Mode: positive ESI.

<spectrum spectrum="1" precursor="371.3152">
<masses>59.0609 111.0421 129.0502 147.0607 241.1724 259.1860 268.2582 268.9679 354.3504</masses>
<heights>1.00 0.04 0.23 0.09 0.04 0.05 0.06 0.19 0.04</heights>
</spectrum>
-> Ion formula probably C22H43O4+. This spectrum alone may not be enough to confirm it. It comes off at 17 s.

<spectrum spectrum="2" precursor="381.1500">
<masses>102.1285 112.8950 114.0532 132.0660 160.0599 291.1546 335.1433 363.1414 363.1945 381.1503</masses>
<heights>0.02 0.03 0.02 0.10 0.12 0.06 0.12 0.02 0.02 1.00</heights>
<ion>"C6H16N+" "" "" "C5H10NO3+" "C6H10NO4+" "C12H23N2O6+ (loss of C2H2O4)" "C13H23N2O8+ (loss of CH2O2)" "C14H23N2O9+ (loss of H2O)" "" "C14H25N2O10+ precursor"</ion>
</spectrum>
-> [M+H]+ of C14H24N2O10; best candidate, uncertain: EGTA, O=C(O)CN(CCOCCOCCN(CC(=O)O)CC(=O)O)CC(=O)O. Class: Carboxylic acids and derivatives. Confidence 0.61. It comes off at 22 s.
Ranked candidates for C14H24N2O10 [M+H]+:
EGTA, O=C(O)CN(CCOCCOCCN(CC(=O)O)CC(=O)O)CC(=O)O (61%)
O=COCN(CCOCCOCCN(CC(=O)O)CC(=O)O)COC=O (6%)
CCN(CC(=O)O)C(OCCOC(C(=O)O)N(CC)CC(=O)O)C(=O)O (4%)
CC(OCCN(CC(=O)O)CC(=O)O)OCCN(CC(=O)O)CC(=O)O (4%)
C=C(OO)N(CCOCCOCCN(CC(=O)O)CC(=O)O)C(=C)OO (3%)
other (22%)

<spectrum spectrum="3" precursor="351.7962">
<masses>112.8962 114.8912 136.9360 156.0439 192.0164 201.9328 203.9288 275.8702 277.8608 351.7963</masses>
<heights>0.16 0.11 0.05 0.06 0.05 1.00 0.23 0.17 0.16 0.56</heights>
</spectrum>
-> Reads as inorganic or metal-containing ion. Confidence 0.80. It comes off at 25 s.

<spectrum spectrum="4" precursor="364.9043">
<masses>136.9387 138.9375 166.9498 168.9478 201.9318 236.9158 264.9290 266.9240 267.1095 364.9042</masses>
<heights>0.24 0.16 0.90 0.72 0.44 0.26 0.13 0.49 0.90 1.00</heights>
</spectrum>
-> Reads as inorganic or metal-containing ion. Confidence 0.65. It comes off at 25 s.

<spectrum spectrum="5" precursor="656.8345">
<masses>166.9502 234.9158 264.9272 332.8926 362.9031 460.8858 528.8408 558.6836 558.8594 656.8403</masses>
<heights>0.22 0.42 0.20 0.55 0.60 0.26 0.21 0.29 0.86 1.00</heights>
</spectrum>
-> Reads as inorganic or metal-containing ion. Confidence 0.65. It comes off at 27 s.

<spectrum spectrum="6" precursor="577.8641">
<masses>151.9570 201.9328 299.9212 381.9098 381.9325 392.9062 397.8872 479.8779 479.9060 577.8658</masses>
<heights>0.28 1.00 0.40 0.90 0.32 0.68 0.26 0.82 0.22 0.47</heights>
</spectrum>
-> Reads as inorganic or metal-containing ion. Confidence 0.65. It comes off at 29 s.

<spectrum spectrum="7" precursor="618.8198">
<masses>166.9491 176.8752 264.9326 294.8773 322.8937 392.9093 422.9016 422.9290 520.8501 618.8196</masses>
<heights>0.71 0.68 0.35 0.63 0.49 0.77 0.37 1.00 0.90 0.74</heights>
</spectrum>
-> Reads as inorganic or metal-containing ion. Confidence 0.65. It comes off at 29 s.

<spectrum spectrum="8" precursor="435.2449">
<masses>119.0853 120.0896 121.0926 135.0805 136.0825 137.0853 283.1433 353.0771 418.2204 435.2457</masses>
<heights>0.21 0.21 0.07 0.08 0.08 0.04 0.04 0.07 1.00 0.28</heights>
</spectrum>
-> Fragments with one fitting formula: 135.0805 C9H11O+, 119.0853 C9H11+. It comes off at 36 s.

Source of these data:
Sample origin: Mus musculus
Run details: genotype: mdx/mTR mutant; material: tibialis anterior skeletal muscle; health: muscular dystrophy model; method: positive mode
Dataset: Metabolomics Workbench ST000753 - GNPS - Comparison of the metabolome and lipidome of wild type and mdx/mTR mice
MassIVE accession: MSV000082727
